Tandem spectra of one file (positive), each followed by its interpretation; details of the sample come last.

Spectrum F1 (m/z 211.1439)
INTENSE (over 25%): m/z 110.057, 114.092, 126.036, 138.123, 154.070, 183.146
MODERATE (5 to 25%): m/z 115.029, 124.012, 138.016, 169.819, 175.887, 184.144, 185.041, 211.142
[M+H]+ of C11H18N2O2; a weak lead is Cyclo(proline-leucine), CC(C)CC1NC(=O)C2CCCN2C1=O or something close to it. Some main peaks are unassigned, so the spectrum may be mixed. RT = 419 s

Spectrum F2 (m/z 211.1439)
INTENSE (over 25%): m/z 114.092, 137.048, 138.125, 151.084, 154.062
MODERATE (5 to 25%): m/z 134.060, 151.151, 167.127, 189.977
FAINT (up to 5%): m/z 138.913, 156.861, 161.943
Tentative composition C11H19N2O2+. Some main peaks are unassigned, so the spectrum may be mixed. RT = 421 s

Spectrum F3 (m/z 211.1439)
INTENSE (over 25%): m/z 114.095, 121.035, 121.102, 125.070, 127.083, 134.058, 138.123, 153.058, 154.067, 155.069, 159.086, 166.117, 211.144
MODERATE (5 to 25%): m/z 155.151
Tentative composition C11H19N2O2+. A better scan would help confirm this. Some main peaks are unassigned, so the spectrum may be mixed. RT = 424 s

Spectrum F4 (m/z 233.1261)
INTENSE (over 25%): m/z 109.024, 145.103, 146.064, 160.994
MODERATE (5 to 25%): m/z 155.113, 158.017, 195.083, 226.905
Tentative composition C11H18N2NaO2+. This ion alone may not settle the call. Some main peaks are unassigned, so the spectrum may be mixed. RT = 424 s

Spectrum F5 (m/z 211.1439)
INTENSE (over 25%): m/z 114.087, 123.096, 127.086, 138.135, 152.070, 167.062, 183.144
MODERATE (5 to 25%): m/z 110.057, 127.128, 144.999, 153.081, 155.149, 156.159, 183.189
Tentative composition C11H19N2O2+. A better scan would help confirm this. Some main peaks are unassigned, so the spectrum may be mixed. RT = 426 s

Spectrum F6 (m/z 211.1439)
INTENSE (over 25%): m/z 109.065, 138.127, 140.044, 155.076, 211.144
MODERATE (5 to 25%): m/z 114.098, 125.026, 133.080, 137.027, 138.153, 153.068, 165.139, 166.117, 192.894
Tentative composition C11H19N2O2+. Some main peaks are unassigned, so the spectrum may be mixed. RT = 429 s

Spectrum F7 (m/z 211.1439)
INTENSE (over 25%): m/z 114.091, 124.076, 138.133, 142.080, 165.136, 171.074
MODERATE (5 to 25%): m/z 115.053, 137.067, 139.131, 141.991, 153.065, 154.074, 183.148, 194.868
Tentative composition C11H19N2O2+. Some main peaks are unassigned, so the spectrum may be mixed. RT = 434 s

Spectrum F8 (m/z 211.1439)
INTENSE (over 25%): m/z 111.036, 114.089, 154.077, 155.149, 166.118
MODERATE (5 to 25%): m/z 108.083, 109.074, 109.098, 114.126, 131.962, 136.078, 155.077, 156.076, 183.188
Tentative composition C11H19N2O2+. Some main peaks are unassigned, so the spectrum may be mixed. RT = 437 s

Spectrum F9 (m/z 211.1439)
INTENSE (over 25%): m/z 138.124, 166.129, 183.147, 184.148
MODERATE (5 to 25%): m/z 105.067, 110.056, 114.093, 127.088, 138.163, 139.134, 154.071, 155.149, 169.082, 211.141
Tentative composition C11H19N2O2+. Some main peaks are unassigned, so the spectrum may be mixed. RT = 439 s

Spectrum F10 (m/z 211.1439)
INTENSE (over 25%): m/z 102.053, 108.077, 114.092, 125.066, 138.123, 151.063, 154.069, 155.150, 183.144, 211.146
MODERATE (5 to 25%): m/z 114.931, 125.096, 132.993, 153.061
Tentative composition C11H19N2O2+. Some main peaks are unassigned, so the spectrum may be mixed. RT = 442 s

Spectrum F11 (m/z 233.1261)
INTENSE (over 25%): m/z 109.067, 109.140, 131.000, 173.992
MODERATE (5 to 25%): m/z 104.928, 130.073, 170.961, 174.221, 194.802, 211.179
Composition C11H18N2NaO2+; not identified further. This ion alone may not settle the call. Some main peaks are unassigned, so the spectrum may be mixed. RT = 442 s

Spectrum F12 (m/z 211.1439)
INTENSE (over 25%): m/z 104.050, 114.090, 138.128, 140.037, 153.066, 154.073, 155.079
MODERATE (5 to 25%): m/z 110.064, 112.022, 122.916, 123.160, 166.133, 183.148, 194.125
Composition C11H19N2O2+; not identified further. Estimated probability 0.95. RT = 445 s.
Assigned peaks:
- m/z 104.050 C7H6N+
- m/z 114.090 C6H12NO+ (loss of C5H7NO)
- m/z 138.128 C9H16N+ (loss of C2H3NO2)
- m/z 153.066 C7H9N2O2+ (loss of C4H10)
- m/z 183.148 C10H19N2O+ (loss of CO)

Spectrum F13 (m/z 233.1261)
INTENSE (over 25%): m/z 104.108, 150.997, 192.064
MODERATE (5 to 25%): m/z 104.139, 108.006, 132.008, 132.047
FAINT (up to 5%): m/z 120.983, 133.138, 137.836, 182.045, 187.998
Composition C11H18N2NaO2+; not identified further. This ion alone may not settle the call. Some main peaks are unassigned, so the spectrum may be mixed. RT = 445 s

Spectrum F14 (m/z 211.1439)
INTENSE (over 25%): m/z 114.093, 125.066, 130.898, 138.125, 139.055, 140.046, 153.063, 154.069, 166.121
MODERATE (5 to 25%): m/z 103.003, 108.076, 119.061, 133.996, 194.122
[M+H]+ of C11H18N2O2; a weak lead is Cyclo(proline-leucine), CC(C)CC1NC(=O)C2CCCN2C1=O or something close to it. Some main peaks are unassigned, so the spectrum may be mixed. RT = 447 s

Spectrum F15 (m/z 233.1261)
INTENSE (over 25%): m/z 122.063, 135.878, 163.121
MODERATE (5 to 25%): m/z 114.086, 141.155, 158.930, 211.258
[M+Na]+ of C11H18N2O2; a weak lead is Cyclo(proline-leucine), CC(C)CC1NC(=O)C2CCCN2C1=O or something close to it. This ion alone may not settle the call. Estimated probability 0.51. RT = 448 s.
Assigned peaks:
- m/z 163.121 C8H16N2Na+ (loss of C3H2O2)

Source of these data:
Organism or sample type: Salinispora
Instrument: 6520 Quadrupole Time-of-Flight LC/MS
Dataset: Molecular networking and pattern-based genome mining improves discovery of biosynthetic gene clusters and their products from Salinispora
Accession: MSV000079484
